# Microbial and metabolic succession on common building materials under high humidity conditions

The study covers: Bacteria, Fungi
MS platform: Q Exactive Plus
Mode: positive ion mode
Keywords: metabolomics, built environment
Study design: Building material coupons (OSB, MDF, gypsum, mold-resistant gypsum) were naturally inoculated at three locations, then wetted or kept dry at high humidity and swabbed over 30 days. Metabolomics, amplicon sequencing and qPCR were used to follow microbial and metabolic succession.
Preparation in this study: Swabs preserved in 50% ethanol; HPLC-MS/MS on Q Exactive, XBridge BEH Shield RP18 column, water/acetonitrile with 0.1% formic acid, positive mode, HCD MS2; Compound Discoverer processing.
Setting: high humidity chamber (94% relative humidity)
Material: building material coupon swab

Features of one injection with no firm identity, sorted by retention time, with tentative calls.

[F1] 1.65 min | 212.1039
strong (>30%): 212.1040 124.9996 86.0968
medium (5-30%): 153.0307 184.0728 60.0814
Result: Likely 2-[ethoxy(hydroxy)phosphoryl]oxyethyl-trimethylazanium, CCOP(=O)(O)OCC[N+](C)(C)C (C7H19NO4P, [M]+).
Possible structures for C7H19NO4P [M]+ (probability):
- 0.79 2-[ethoxy(hydroxy)phosphoryl]oxyethyl-trimethylazanium, CCOP(=O)(O)OCC[N+](C)(C)C
- 0.21 something else
Peak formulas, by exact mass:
- m/z 60.0814 C3H10N+ protonated trimethylamine
- m/z 86.0968 C5H12N+
- m/z 124.9996 C2H6O4P+ loss of C5H13N
- m/z 153.0307 C4H10O4P+ loss of C3H9N
- m/z 184.0728 C5H15NO4P+ phosphocholine head group
- m/z 212.1040 precursor

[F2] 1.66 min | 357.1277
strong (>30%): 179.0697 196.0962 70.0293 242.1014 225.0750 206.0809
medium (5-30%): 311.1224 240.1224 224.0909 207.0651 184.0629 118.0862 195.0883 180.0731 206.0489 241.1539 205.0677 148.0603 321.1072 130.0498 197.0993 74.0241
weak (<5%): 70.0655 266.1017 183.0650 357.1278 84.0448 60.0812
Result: Tentative composition C15H21N2O8+.
Peak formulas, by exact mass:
- m/z 70.0293 C3H4NO+
- m/z 70.0655 C4H8N+
- m/z 74.0241 C2H4NO2+
- m/z 118.0862 C5H12NO2+
- m/z 130.0498 C5H8NO3+
- m/z 148.0603 C5H10NO4+
- m/z 179.0697 C10H11O3+
- m/z 196.0962 C10H14NO3+
- m/z 206.0809 C11H12NO3+
- m/z 207.0651 C11H11O4+
- m/z 224.0909 C11H14NO4+
- m/z 225.0750 C11H13O5+
- m/z 240.1224 C12H18NO4+
- m/z 241.1539 C12H21N2O3+
- m/z 242.1014 C11H16NO5+
- m/z 311.1224 C14H19N2O6+ loss of CH2O2
- m/z 321.1072 C15H17N2O6+ loss of 2 H2O
- m/z 357.1278 precursor

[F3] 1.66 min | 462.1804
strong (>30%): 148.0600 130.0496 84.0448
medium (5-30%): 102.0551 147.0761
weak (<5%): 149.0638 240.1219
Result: Fragments with one fitting formula: 147.0761 C5H11N2O3+, 130.0496 C5H8NO3+, 102.0551 C4H8NO2+, 84.0448 C4H6NO+.

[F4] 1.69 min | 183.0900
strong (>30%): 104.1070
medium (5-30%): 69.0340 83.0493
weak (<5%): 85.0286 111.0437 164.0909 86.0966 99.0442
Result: Fragments with one fitting formula: 104.1070 C5H14NO+.

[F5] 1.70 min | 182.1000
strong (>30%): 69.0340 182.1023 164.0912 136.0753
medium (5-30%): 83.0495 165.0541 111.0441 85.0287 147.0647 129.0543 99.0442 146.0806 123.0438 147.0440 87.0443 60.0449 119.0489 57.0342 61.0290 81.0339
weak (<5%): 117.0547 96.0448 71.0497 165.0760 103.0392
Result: Likely formula C6H15NO5 ([M+H]+, ion C6H16NO5+). Class: Organooxygen compounds.
Possible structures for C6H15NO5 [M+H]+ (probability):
- 0.21 Glucamine, NCC(O)C(O)C(O)C(O)CO
- 0.79 something else
Peak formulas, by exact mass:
- m/z 57.0342 C3H5O+
- m/z 60.0449 C2H6NO+
- m/z 61.0290 C2H5O2+
- m/z 69.0340 C4H5O+
- m/z 81.0339 C5H5O+
- m/z 83.0495 C5H7O+ loss of CH9NO4
- m/z 85.0287 C4H5O2+ loss of C2H11NO3
- m/z 87.0443 C4H7O2+ loss of C2H9NO3
- m/z 96.0448 C5H6NO+ loss of CH10O4
- m/z 99.0442 C5H7O2+ loss of CH9NO3
- m/z 111.0441 C6H7O2+ loss of H9NO3
- m/z 117.0547 C5H9O3+ loss of CH7NO2
- m/z 129.0543 C6H9O3+ loss of 2 H2O + NH3
- m/z 146.0806 C6H12NO3+ loss of 2 H2O
- m/z 147.0647 C6H11O4+ loss of H2O + NH3
- m/z 164.0912 C6H14NO4+ loss of H2O
- m/z 182.1023 precursor

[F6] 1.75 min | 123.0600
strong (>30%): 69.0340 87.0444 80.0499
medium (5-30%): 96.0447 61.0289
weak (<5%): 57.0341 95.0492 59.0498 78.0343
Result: Unassigned.

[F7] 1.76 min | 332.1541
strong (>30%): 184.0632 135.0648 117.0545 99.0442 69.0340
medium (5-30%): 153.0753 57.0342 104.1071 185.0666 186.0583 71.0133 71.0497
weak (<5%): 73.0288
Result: Tentative composition C11H26NO10+. This ion alone may not settle the call.
Peak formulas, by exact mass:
- m/z 57.0342 C3H5O+
- m/z 69.0340 C4H5O+
- m/z 71.0133 C3H3O2+
- m/z 71.0497 C4H7O+
- m/z 99.0442 C5H7O2+
- m/z 117.0545 C5H9O3+
- m/z 135.0648 C5H11O4+
- m/z 153.0753 C5H13O5+

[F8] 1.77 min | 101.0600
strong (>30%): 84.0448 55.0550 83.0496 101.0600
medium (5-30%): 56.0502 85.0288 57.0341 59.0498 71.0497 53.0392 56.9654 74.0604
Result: Likely formula C5H8O2 ([M+H]+, ion C5H9O2+).
Possible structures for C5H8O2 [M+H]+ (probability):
- 0.07 Glutaraldehyde, O=CCCCC=O
- 0.05 Gamma-Valerolactone, CC1CCC(=O)O1
- 0.04 5-valerolactone, O=C1CCCCO1
- 0.04 4-pentenoic acid, C=CCCC(=O)O
- 0.80 something else
Peak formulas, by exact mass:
- m/z 53.0392 C4H5+ loss of CH4O2
- m/z 55.0550 C4H7+ loss of CH2O2
- m/z 57.0341 C3H5O+ loss of C2H4O
- m/z 59.0498 C3H7O+ loss of C2H2O
- m/z 71.0497 C4H7O+ loss of CH2O
- m/z 83.0496 C5H7O+ loss of H2O
- m/z 85.0288 C4H5O2+ loss of CH4
- m/z 101.0600 precursor

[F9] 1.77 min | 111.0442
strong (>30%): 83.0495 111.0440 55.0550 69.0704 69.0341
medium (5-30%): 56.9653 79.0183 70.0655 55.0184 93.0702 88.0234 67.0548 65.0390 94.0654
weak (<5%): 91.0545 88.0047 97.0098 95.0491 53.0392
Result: Neutral losses: CO to 83.0495, CH4O to 79.0183, C2H2O to 69.0341. Fragments with one fitting formula: 83.0495 C5H7O+, 79.0183 C5H3O+, 69.0341 C4H5O+, 67.0548 C5H7+, 65.0390 C5H5+, 55.0550 C4H7+, 55.0184 C3H3O+.

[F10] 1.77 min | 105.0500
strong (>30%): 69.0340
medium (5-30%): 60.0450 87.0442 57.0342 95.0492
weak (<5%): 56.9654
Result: Unknown.

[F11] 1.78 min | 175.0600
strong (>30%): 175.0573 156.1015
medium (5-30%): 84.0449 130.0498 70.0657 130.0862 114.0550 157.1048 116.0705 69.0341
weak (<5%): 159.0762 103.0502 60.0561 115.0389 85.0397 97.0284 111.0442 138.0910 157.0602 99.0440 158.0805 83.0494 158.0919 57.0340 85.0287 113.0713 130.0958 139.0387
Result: Neutral losses: C2H4O2 to 115.0389. Fragments with one fitting formula: 130.0498 C5H8NO3+, 115.0389 C5H7O3+, 114.0550 C5H8NO2+, 111.0442 C6H7O2+, 103.0502 C3H7N2O2+, 99.0440 C5H7O2+, 97.0284 C5H5O2+, 85.0397 C3H5N2O+, 85.0287 C4H5O2+, 84.0449 C4H6NO+, 83.0494 C5H7O+, 70.0657 C4H8N+, 69.0341 C4H5O+, 57.0340 C3H5O+.

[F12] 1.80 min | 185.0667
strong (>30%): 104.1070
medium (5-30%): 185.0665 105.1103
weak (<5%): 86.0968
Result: Likely choline sulfate, C[N+](C)(C)CCOS(=O)(=O)[O-] (C5H13NO4S, [M+H]+). Class: Organic sulfuric acids and derivatives. The selected precursor is its M+1 isotope peak.

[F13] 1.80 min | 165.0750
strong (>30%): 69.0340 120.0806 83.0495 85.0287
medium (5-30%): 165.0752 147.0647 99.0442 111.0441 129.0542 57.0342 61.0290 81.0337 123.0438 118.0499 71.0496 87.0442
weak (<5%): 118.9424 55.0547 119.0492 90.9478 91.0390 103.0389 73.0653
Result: Neutral losses: H2O to 147.0647, 2 H2O to 129.0542, 3 H2O to 111.0441. Fragments with one fitting formula: 118.0499 C4H8NO3+, 99.0442 C5H7O2+, 87.0442 C4H7O2+, 71.0496 C4H7O+, 61.0290 C2H5O2+, 57.0342 C3H5O+.

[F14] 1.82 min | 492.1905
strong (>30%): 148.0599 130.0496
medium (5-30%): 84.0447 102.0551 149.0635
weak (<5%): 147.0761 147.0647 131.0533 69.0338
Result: Fragments with one fitting formula: 130.0496 C5H8NO3+, 102.0551 C4H8NO2+, 84.0447 C4H6NO+.

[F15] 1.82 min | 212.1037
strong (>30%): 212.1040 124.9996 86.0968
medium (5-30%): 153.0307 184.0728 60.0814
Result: Likely 2-[ethoxy(hydroxy)phosphoryl]oxyethyl-trimethylazanium, CCOP(=O)(O)OCC[N+](C)(C)C (C7H19NO4P, [M]+).
Possible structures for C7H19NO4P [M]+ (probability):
- 0.79 2-[ethoxy(hydroxy)phosphoryl]oxyethyl-trimethylazanium, CCOP(=O)(O)OCC[N+](C)(C)C
- 0.21 something else
Peak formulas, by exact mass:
- m/z 60.0814 C3H10N+ protonated trimethylamine
- m/z 86.0968 C5H12N+
- m/z 124.9996 C2H6O4P+ loss of C5H13N
- m/z 153.0307 C4H10O4P+ loss of C3H9N
- m/z 184.0728 C5H15NO4P+ phosphocholine head group
- m/z 212.1040 precursor

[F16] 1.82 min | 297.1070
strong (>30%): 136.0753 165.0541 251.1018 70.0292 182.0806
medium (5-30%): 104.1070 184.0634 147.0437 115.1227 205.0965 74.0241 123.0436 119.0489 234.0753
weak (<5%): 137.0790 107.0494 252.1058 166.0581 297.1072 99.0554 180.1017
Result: [M+H]+ of C13H16N2O6; best candidate, uncertain: NC(CC(=O)NC(Cc1ccc(O)cc1)C(=O)O)C(=O)O.
Possible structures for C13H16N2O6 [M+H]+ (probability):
- 0.61 NC(CC(=O)NC(Cc1ccc(O)cc1)C(=O)O)C(=O)O
- 0.09 Aspartyltyrosine, NC(CC(=O)O)C(=O)NC(Cc1ccc(O)cc1)C(=O)O
- 0.30 something else
Peak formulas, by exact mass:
- m/z 70.0292 C3H4NO+
- m/z 74.0241 C2H4NO2+
- m/z 107.0494 C7H7O+
- m/z 119.0489 C8H7O+
- m/z 123.0436 C7H7O2+
- m/z 136.0753 C8H10NO+
- m/z 147.0437 C9H7O2+
- m/z 165.0541 C9H9O3+
- m/z 182.0806 C9H12NO3+
- m/z 184.0634 C11H8N2O+•
- m/z 205.0965 C11H13N2O2+ loss of C2H4O4
- m/z 234.0753 C12H12NO4+ loss of CH5NO2
- m/z 251.1018 C12H15N2O4+ loss of CH2O2
- m/z 297.1072 precursor

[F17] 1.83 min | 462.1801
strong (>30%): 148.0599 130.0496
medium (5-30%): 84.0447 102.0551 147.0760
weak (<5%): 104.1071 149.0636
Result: Fragments with one fitting formula: 147.0760 C5H11N2O3+, 130.0496 C5H8NO3+, 102.0551 C4H8NO2+, 84.0447 C4H6NO+.

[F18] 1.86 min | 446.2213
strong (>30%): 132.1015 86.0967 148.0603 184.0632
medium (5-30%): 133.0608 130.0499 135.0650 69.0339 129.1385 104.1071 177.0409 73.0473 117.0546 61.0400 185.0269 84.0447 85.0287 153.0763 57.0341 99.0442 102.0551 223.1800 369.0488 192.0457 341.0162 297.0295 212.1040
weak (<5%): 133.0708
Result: Fragments with one fitting formula: 130.0499 C5H8NO3+, 129.1385 C7H17N2+, 117.0546 C5H9O3+, 104.1071 C5H14NO+, 102.0551 C4H8NO2+, 99.0442 C5H7O2+, 86.0967 C5H12N+, 85.0287 C4H5O2+, 84.0447 C4H6NO+, 69.0339 C4H5O+, 57.0341 C3H5O+.

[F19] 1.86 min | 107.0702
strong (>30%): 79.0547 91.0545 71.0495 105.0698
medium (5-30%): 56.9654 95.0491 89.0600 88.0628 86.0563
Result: The ion is C4H11O3+. Much of the strong signal is not assigned to this ion.
